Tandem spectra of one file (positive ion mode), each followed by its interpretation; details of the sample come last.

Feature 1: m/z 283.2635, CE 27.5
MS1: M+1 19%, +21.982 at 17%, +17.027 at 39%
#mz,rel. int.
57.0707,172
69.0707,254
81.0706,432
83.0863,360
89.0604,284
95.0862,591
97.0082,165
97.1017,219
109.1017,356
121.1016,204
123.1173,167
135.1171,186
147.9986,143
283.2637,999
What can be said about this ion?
Ion C18H35O2+, likely [M+H]+ of C18H34O2; structure open. Estimated probability 0.80. Observed at 18.1 min.
Peak assignments: m/z 57.0707 C4H9+; m/z 69.0707 C5H9+; m/z 81.0706 C6H9+; m/z 83.0863 C6H11+; m/z 95.0862 C7H11+ (loss of C11H24O2); m/z 97.1017 C7H13+ (loss of C11H22O2); m/z 109.1017 C8H13+ (loss of C10H22O2); m/z 121.1016 C9H13+ (loss of C9H22O2); m/z 123.1173 C9H15+ (loss of C9H20O2); m/z 135.1171 C10H15+ (loss of C8H20O2); m/z 283.2637 precursor

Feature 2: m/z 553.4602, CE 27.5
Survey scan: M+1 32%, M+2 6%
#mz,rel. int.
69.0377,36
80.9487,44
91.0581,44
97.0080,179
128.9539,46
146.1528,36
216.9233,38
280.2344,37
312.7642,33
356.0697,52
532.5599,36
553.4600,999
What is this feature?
The ion is C35H62NaO3+. Another ion of the same compound would help confirm this. Observed at 18.1 min.

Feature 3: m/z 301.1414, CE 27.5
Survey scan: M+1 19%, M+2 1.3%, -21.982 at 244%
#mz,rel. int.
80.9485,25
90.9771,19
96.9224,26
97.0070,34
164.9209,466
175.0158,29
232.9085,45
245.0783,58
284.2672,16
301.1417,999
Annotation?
Tentative composition C16H22NaO4+. This scan alone may not settle the call. Observed at 18.1 min.

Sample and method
Organism or sample type: Homo sapiens
MS platform: Thermo Q Exactive Orbitrap
This injection: material: Adipocyte spheroids; time: day 0; method: ACN phase; reversed phase C18; positive mode; extract: ACN phase; treatment: adipogenic differentiation cocktail; strain: TERT-hWA
Project: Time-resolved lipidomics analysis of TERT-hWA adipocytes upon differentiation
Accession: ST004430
